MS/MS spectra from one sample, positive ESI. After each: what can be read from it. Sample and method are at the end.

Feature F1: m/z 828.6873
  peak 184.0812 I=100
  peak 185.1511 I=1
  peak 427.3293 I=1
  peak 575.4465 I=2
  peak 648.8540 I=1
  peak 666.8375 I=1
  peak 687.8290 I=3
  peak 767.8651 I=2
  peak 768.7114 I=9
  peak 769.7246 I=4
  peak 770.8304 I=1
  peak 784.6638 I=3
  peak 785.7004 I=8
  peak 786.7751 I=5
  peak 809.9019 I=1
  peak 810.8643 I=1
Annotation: Ion formula probably C48H95NO7P+. A better scan would help confirm this. It comes off at 1455 s.

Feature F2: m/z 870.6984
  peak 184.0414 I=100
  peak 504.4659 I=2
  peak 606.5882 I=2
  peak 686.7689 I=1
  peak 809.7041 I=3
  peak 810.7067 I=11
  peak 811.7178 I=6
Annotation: Ion formula probably C50H97NO8P+. Some main peaks are unassigned, so the spectrum may be mixed. It comes off at 1466 s.

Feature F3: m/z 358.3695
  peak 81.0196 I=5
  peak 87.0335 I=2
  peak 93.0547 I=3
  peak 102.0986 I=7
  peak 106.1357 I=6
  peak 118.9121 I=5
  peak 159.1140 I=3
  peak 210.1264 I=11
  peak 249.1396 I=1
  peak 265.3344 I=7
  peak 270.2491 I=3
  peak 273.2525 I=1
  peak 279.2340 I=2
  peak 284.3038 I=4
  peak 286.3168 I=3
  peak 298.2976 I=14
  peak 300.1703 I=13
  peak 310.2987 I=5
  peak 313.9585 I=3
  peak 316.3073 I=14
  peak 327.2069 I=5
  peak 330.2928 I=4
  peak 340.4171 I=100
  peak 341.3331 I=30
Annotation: Ion formula probably C22H48NO2+. It comes off at 1459 s.

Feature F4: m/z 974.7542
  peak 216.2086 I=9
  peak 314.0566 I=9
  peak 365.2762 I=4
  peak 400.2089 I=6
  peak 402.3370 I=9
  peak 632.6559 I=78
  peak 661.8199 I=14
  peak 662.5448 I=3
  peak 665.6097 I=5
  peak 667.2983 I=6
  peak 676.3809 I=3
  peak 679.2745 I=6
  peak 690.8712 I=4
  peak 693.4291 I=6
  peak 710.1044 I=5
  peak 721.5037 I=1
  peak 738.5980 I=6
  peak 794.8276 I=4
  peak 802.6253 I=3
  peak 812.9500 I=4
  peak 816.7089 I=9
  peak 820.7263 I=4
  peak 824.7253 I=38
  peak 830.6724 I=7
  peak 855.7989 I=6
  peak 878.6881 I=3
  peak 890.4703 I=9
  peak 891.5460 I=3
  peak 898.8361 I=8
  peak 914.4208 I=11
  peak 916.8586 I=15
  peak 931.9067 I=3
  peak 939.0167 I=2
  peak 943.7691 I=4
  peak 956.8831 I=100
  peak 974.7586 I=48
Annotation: Ion formula probably C54H104NO13+. A better scan would help confirm this. It comes off at 1450 s.

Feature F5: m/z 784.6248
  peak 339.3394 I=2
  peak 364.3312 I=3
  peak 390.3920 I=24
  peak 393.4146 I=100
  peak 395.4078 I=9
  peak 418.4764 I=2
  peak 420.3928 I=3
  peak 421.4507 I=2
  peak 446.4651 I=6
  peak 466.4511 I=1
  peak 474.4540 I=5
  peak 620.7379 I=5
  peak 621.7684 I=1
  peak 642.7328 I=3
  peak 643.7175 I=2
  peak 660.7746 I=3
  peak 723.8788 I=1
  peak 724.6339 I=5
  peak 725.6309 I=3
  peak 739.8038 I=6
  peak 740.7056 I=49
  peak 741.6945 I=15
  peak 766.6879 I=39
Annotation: Ion formula probably C45H87NO7P+. Some main peaks are unassigned, so the spectrum may be mixed. It comes off at 1456 s.

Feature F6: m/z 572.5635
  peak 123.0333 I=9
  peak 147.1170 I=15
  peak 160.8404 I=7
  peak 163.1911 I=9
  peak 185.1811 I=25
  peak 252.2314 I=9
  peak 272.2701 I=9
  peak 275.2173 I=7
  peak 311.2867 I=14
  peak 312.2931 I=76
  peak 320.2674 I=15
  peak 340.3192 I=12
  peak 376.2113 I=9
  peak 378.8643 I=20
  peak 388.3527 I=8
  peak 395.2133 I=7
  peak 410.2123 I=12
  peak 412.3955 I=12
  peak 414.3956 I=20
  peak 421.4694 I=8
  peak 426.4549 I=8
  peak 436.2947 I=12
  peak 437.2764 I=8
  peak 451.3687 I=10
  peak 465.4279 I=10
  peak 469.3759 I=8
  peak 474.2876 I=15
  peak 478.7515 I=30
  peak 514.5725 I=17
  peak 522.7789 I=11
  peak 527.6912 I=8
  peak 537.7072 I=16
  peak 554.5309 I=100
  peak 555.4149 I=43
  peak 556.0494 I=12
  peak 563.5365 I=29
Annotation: Ion formula probably C35H74NO4+. It comes off at 1472 s.

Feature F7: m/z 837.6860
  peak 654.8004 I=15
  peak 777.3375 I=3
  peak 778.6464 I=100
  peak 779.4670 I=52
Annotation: Ion C47H95N2NaO6P+, likely [M+Na]+ of C47H95N2O6P; structure open. A better scan would help confirm this. Estimated probability 0.92. It comes off at 1464 s.
Peaks:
  778.6464 C45H90NNaO5P+

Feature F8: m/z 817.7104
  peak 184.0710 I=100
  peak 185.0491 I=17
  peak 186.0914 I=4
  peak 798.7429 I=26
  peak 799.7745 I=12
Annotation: Ion formula probably C47H96N2O6P+. What was isolated is the M+2 isotope of that ion. It comes off at 1465 s.

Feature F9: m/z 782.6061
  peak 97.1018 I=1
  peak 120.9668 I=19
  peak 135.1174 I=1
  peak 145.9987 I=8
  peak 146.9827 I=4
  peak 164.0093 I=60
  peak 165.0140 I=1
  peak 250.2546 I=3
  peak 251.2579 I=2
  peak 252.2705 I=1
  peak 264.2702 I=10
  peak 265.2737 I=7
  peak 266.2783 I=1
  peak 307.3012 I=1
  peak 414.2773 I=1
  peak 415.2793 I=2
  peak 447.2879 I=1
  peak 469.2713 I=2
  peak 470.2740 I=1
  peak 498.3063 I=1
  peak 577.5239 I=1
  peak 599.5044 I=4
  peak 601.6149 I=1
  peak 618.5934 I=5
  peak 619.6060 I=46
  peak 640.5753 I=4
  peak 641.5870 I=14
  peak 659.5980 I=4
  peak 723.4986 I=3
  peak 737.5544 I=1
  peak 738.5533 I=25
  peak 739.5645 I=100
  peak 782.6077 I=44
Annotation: A weak lead: PE O-38:1, C43H86NO7P, [M+Na]+. Estimated probability 0.89. It comes off at 1455 s.
Peaks:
  145.9987 C2H6NNaO3P+
  164.0093 C2H8NNaO4P+
  264.2702 C18H34N+
  619.6060 C41H79O3+
  641.5870 C41H78NaO3+
  659.5980 C41H80NaO4+
  739.5645 C41H81NaO7P+
  782.6077 C43H86NNaO7P+ (precursor)

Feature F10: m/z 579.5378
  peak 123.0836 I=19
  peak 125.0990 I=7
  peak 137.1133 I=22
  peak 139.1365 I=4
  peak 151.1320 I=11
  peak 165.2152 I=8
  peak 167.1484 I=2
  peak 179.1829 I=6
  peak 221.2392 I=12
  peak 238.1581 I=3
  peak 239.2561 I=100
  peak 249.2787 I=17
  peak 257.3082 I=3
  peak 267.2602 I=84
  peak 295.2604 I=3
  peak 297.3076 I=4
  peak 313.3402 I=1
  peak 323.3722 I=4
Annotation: Ion formula C37H71O4+; adduct and structure open. A better scan would help confirm this. Some main peaks are unassigned, so the spectrum may be mixed. It comes off at 1461 s.

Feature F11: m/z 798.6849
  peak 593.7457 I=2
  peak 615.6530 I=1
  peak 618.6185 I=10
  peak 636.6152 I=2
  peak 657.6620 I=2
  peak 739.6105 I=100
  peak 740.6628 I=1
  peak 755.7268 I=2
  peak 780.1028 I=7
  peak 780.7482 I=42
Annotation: Ion formula probably C47H92NO8+. Estimated probability 0.82. It comes off at 1451 s.
Peaks:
  739.6105 C44H83O8+

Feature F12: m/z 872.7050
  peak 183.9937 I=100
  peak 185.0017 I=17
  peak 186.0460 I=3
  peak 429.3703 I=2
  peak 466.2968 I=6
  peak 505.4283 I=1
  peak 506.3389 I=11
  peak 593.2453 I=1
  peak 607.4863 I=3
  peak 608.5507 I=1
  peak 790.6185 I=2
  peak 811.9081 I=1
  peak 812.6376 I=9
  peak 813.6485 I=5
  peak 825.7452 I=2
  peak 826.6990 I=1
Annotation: Ion formula probably C50H97NO8P+. What was isolated is the M+2 isotope of that ion. Estimated probability 0.63. It comes off at 1460 s.

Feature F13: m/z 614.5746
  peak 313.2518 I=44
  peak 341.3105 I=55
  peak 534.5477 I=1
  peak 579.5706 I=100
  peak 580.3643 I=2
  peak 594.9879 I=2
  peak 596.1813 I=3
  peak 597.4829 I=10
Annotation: Ion formula probably C37H76NO5+. A better scan would help confirm this. Some main peaks are unassigned, so the spectrum may be mixed. It comes off at 1462 s.

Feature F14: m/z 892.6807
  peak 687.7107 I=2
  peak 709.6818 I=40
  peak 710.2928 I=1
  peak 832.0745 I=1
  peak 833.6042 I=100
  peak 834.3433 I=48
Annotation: Ion formula C50H96NNaO8P+; adduct and structure open. A better scan would help confirm this. It comes off at 1459 s.

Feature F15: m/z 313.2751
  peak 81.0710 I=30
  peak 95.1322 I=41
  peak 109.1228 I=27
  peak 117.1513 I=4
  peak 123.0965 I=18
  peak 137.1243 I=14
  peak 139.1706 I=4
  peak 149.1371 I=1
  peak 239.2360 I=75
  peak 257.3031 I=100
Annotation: Ion formula probably C19H37O3+. Some main peaks are unassigned, so the spectrum may be mixed. It comes off at 1463 s.

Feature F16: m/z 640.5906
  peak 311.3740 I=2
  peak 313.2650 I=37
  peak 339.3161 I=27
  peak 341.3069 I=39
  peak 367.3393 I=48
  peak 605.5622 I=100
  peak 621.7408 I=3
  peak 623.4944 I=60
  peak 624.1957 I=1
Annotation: Ion formula C39H78NO5+; adduct and structure open. It comes off at 1464 s.

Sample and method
Organism or sample type: Homo sapiens
Mass spectrometer: LTQ Orbitrap Velos
Preparation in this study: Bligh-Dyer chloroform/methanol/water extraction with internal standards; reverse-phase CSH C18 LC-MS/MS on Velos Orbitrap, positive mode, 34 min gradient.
Sample metadata: material: cells; time: 48 h; treatment: viral protein NSP7 plasmid; strain: HEK293T
Dataset: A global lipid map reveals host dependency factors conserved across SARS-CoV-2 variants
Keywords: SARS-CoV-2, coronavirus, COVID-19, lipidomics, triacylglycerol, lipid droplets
